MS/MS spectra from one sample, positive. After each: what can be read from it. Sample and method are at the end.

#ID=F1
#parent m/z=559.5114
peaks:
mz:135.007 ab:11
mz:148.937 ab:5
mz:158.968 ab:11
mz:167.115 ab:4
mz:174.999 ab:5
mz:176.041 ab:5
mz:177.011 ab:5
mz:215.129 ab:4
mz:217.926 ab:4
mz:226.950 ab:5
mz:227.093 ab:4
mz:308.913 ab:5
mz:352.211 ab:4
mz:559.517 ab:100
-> Ion formula probably C34H68N2NaO2+. Another ion of the same compound would help confirm this. Observed at 631 s.

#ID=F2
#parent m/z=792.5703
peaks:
mz:173.119 ab:5
mz:177.115 ab:6
mz:184.075 ab:100
mz:185.076 ab:11
mz:235.155 ab:7 (C11H23O5+)
mz:261.186 ab:6 (C17H25O2+)
mz:365.139 ab:4
mz:455.224 ab:4
mz:605.551 ab:13 (C39H73O4+ (C3H10NO6P lost))
mz:650.516 ab:4
mz:758.571 ab:15
mz:780.552 ab:13
mz:781.541 ab:10
mz:790.520 ab:6
-> Ion formula probably C42H83NO10P+. (p = 0.81). Observed at 535 s.

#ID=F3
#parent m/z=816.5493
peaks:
mz:133.084 ab:6
mz:137.065 ab:5
mz:184.073 ab:100
mz:185.079 ab:20
mz:341.299 ab:6
mz:359.208 ab:6
mz:746.486 ab:6 (C46H69NO5P+ (CH10O3 lost))
mz:804.539 ab:7
mz:805.560 ab:6
mz:812.514 ab:7
mz:812.606 ab:6
mz:813.498 ab:8
mz:813.673 ab:11
mz:814.531 ab:18
-> Ion formula probably C47H79NO8P+. (p = 0.86). Observed at 587 s.

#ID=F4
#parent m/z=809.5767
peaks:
mz:146.983 ab:42 (C4H4O4P+)
mz:184.077 ab:100
mz:185.080 ab:10
mz:203.183 ab:8
mz:270.977 ab:7
mz:279.157 ab:7
mz:411.233 ab:6
mz:623.499 ab:9
mz:624.508 ab:14
mz:625.522 ab:15
mz:671.619 ab:10
mz:747.484 ab:8
mz:805.560 ab:10
mz:806.594 ab:20
-> Ion formula probably C45H82N2O8P+. (p = 0.62). Observed at 784 s.

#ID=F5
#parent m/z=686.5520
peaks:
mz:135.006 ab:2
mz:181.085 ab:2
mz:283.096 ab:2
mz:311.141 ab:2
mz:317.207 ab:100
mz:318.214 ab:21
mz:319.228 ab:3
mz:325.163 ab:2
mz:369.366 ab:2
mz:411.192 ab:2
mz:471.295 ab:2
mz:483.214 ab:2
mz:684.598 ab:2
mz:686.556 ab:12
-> Likely the lipid CE 18:3;O (C45H74O3, [M+Na]+). The selected precursor is its M+1 isotope peak. (p = 0.76). Observed at 757 s.

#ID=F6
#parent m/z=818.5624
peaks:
mz:143.103 ab:8
mz:146.982 ab:20
mz:161.118 ab:8 (C8H17O3+)
mz:173.100 ab:7
mz:184.075 ab:100
mz:185.080 ab:15
mz:186.075 ab:9
mz:194.090 ab:8
mz:320.160 ab:8 (C14H27NO5P+)
mz:354.160 ab:7
mz:439.232 ab:7
mz:491.814 ab:8
mz:615.358 ab:8
mz:649.519 ab:10
-> Ion formula probably C47H81NO8P+. Observed at 595 s.

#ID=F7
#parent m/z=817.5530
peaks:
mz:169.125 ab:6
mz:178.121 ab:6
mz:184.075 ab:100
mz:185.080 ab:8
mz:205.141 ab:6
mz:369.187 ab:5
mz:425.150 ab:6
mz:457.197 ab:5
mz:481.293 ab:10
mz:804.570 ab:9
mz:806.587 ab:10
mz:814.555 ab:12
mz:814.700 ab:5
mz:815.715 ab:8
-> Ion formula probably C47H79NO8P+. Observed at 584 s.

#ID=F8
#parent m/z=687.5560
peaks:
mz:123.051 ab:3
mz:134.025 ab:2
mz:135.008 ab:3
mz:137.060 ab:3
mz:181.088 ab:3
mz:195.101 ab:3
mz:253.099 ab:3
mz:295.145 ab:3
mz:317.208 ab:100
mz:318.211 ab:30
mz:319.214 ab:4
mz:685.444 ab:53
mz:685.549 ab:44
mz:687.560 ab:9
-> Tentatively the lipid CE 18:3;O (C45H74O3, [M+Na]+). The selected precursor is its M+2 isotope peak. (p = 0.62). Observed at 756 s.

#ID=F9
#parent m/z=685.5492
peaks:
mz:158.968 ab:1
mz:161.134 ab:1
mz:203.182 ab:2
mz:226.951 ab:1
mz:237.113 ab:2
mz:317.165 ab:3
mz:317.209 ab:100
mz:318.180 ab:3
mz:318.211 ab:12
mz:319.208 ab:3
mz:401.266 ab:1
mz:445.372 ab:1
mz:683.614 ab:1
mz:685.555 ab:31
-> Likely formula C45H74O3 ([M+Na]+, ion C45H74NaO3+). (p = 0.80). Observed at 758 s.

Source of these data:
Organism or sample type: Mus musculus
Instrument: maXis 4G
Study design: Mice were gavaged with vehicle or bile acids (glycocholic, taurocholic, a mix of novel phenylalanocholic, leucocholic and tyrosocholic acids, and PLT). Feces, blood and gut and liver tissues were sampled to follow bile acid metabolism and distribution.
Treatment: PLT bile acid gavage
Material: esophagus
Extract: methanol-water (7:3)
Dataset: Bile acids gavage experiment
